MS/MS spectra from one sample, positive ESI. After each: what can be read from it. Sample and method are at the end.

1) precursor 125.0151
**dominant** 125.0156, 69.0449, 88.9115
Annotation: Best ion formula, uncertain: C7H6Cl+. A better scan would help confirm this. The spectrum may be mixed. Retention time: 1428 s. Collision energy 53.

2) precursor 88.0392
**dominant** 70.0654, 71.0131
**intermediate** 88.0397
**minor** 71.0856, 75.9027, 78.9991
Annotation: Ion formula C3H6NO2+; adduct and structure open. The spectrum may be mixed. Retention time: 1418 s. Collision energy 53.

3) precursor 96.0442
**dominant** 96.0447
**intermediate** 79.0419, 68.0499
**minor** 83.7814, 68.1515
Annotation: Ion C5H6NO+, likely [M+H]+ of C5H5NO; structure open. (p = 0.72). Retention time: 1431 s. Collision energy 53.
Peaks:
- m/z 96.0447 C5H6NO+ (precursor)
- m/z 79.0419 C5H5N+•
- m/z 68.0499 C4H6N+ loss of CO

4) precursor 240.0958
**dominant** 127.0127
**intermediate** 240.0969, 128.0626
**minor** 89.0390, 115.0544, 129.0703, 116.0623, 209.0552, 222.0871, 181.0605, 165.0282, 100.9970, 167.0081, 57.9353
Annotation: Ion formula C13H17ClNO+; adduct and structure open. The selected precursor is its M+2 isotope peak. Retention time: 1424 s. Collision energy 53.

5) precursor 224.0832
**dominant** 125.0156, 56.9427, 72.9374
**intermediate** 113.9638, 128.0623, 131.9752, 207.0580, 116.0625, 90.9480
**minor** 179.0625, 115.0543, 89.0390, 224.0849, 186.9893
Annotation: Ion formula C12H15ClNO+; adduct and structure open. Much of the strong signal is not assigned to this ion. Retention time: 1424 s. Collision energy 53.

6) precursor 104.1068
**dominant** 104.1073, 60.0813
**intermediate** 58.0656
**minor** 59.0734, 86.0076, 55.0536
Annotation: Tentatively Choline, C[N+](C)(C)CCO (C5H14NO, [M]+). Likely class: Organonitrogen compounds. (p = 0.67). Retention time: 1434 s. Collision energy 53.
Chance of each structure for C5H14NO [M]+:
- Choline, C[N+](C)(C)CCO (0.67)
- something else (0.33)
Peaks:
- m/z 104.1073 C5H14NO+ (precursor)
- m/z 60.0813 C3H10N+ loss of C2H4O
- m/z 58.0656 C3H8N+ loss of C2H6O

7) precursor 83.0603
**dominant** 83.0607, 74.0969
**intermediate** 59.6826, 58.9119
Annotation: Ion formula C4H7N2+; adduct and structure open. A better scan would help confirm this. Retention time: 1430 s. Collision energy 53.

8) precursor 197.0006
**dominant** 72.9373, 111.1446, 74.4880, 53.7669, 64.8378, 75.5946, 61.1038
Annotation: Likely inorganic or metal-containing ion. A better scan would help confirm this. (p = 0.78). Retention time: 1418 s. Collision energy 53.

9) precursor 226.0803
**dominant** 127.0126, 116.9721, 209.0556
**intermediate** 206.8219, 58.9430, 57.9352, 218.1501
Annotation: Ion formula C12H15ClNO+; adduct and structure open. The selected precursor is its M+2 isotope peak. Retention time: 1434 s. Collision energy 53.

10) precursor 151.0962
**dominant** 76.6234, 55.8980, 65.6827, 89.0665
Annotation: Best ion formula, uncertain: C6H15O4+. A better scan would help confirm this. Much of the strong signal is not assigned to this ion. Retention time: 1431 s. Collision energy 53.

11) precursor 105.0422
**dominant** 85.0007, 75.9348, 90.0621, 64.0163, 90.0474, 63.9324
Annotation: Ion formula C4H6N2Na+; adduct and structure open. Another ion of the same compound would help confirm this. Much of the strong signal is not assigned to this ion. Retention time: 1434 s. Collision energy 53.

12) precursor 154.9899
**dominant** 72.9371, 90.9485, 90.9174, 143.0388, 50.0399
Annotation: Likely inorganic or metal-containing ion. (p = 0.65). Retention time: 1431 s. Collision energy 53.

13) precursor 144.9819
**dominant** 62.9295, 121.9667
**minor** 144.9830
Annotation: Likely inorganic or metal-containing ion. A better scan would help confirm this. (p = 0.78). Retention time: 1434 s. Collision energy 53.

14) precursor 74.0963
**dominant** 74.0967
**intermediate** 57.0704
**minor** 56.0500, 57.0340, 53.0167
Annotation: Ion formula C4H12N+; adduct and structure open. Likely class: Organonitrogen compounds. (p = 1.00). Retention time: 1427 s. Collision energy 53.
Peaks:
- m/z 74.0967 C4H12N+ (precursor)
- m/z 57.0704 C4H9+ loss of NH3

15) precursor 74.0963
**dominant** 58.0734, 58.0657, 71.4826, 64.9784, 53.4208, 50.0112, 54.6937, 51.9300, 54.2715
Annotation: Ion formula C4H12N+; adduct and structure open. Much of the strong signal is not assigned to this ion. Retention time: 1425 s. Collision energy 53.

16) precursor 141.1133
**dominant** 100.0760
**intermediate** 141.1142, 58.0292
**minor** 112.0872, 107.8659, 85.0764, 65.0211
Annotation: Ion formula C6H13N4+; adduct and structure open. Much of the strong signal is not assigned to this ion. Retention time: 1418 s. Collision energy 53.

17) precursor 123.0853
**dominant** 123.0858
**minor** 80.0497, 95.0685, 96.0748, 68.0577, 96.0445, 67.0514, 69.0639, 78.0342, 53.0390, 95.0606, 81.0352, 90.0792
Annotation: Mass differences fit HCN to 96.0748. Retention time: 1424 s. Collision energy 53.

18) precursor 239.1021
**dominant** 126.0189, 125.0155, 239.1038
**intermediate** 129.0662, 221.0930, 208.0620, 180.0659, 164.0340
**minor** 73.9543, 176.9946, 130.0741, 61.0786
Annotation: Ion formula C13H17ClNO+; adduct and structure open. The selected precursor is its M+1 isotope peak. Retention time: 1421 s. Collision energy 53.

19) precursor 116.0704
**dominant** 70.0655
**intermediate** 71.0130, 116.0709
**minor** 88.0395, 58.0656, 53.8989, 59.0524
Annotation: Tentatively Proline, O=C(O)C1CCCN1 (C5H9NO2, [M+H]+). Likely class: Carboxylic acids and derivatives. (p = 0.59). Retention time: 1421 s. Collision energy 53.
Chance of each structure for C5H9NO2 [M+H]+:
- Proline, O=C(O)C1CCCN1 (0.59)
- something else (0.41)
Peaks:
- m/z 116.0709 C5H10NO2+ (precursor)
- m/z 88.0395 C3H6NO2+ loss of C2H4
- m/z 71.0130 C3H3O2+ loss of C2H7N
- m/z 70.0655 C4H8N+ loss of CH2O2
- m/z 58.0656 C3H8N+ loss of C2H2O2

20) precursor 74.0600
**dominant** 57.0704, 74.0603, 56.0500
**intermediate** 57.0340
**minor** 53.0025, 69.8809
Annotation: Ion C3H8NO+, likely [M+H]+ of C3H7NO; structure open. The spectrum may be mixed. Retention time: 1418 s. Collision energy 53.

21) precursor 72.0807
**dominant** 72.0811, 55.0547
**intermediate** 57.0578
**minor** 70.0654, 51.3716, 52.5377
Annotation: Ion C4H10N+, likely [M+H]+ of C4H9N; structure open. (p = 0.88). Retention time: 1424 s. Collision energy 53.
Chance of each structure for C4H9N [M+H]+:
- Pyrrolidine, C1CCNC1 (0.13)
- N-methylprop-2-en-1-amine, C=CCNC (0.04)
- something else (0.83)
Peaks:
- m/z 72.0811 C4H10N+ (precursor)
- m/z 55.0547 C4H7+ loss of NH3

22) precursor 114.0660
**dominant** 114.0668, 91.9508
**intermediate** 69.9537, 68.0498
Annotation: Best ion formula, uncertain: C4H8N3O+. The spectrum may be mixed. Retention time: 1434 s. Collision energy 53.

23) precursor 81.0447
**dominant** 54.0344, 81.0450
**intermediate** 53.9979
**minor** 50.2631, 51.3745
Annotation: Ion C4H5N2+, likely [M+H]+ of C4H4N2; structure open. (p = 0.88). Retention time: 1434 s. Collision energy 53.
Chance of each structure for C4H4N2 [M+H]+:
- Pyrimidine, c1cncnc1 (0.29)
- Pyridazine, c1ccnnc1 (0.07)
- Pyrazine, c1cnccn1 (0.07)
- something else (0.57)
Peaks:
- m/z 81.0450 C4H5N2+ (precursor)
- m/z 54.0344 C3H4N+ loss of HCN

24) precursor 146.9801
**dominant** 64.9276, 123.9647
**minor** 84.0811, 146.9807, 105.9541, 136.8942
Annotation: Likely inorganic or metal-containing ion. (p = 0.80). Retention time: 1430 s. Collision energy 53.

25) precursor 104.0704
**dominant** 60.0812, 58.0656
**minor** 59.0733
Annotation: Ion C4H10NO2+, likely [M+H]+ of C4H9NO2; structure open. (p = 0.74) The spectrum may be mixed. Retention time: 1428 s. Collision energy 53.
Peaks:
- m/z 60.0812 C3H10N+ loss of CO2
- m/z 58.0656 C3H8N+ loss of CH2O2

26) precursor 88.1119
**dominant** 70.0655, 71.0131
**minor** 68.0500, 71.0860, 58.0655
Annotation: Ion formula C5H14N+; adduct and structure open. The spectrum may be mixed. Retention time: 1424 s. Collision energy 53.

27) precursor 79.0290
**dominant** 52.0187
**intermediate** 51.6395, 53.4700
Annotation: Ion C4H3N2+, likely [M+H]+ of C4H2N2; structure open. A better scan would help confirm this. (p = 0.80). Retention time: 1434 s. Collision energy 53.
Peaks:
- m/z 52.0187 C3H2N+ loss of HCN

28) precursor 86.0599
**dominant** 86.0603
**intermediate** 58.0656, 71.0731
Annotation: Ion C4H8NO+, likely [M+H]+ of C4H7NO; structure open. (p = 0.89). Retention time: 1418 s. Collision energy 53.
Chance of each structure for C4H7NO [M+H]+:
- 2-Pyrrolidinone, OC1=NCCC1 (0.09)
- 1,3-dimethylaziridin-2-one, CC1C(=O)N1C (0.07)
- 1-(aziridin-1-yl)ethanone, CC(=O)N1CC1 (0.06)
- something else (0.78)
Peaks:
- m/z 86.0603 C4H8NO+ (precursor)
- m/z 58.0656 C3H8N+ loss of CO

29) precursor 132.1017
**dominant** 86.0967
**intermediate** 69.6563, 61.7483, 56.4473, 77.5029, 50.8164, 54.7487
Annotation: Ion C6H14NO2+, likely [M+H]+ of C6H13NO2; structure open. Likely class: Carboxylic acids and derivatives. A better scan would help confirm this. (p = 0.93). Retention time: 1421 s. Collision energy 53.
Chance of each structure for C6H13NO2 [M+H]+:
- Leucine, CC(C)CC(N)C(=O)O (0.45)
- Isoleucine, CCC(C)C(N)C(=O)O (0.06)
- something else (0.49)
Peaks:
- m/z 86.0967 C5H12N+ loss of CH2O2

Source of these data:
Organism: Rattus norvegicus
Acquired on: Thermo Q Exactive Orbitrap
Dose: 15 mg/kg/day
Material: serum
Health: control (group housed)
Treatment: fluoxetine
Time: 3 weeks treatment
Sample: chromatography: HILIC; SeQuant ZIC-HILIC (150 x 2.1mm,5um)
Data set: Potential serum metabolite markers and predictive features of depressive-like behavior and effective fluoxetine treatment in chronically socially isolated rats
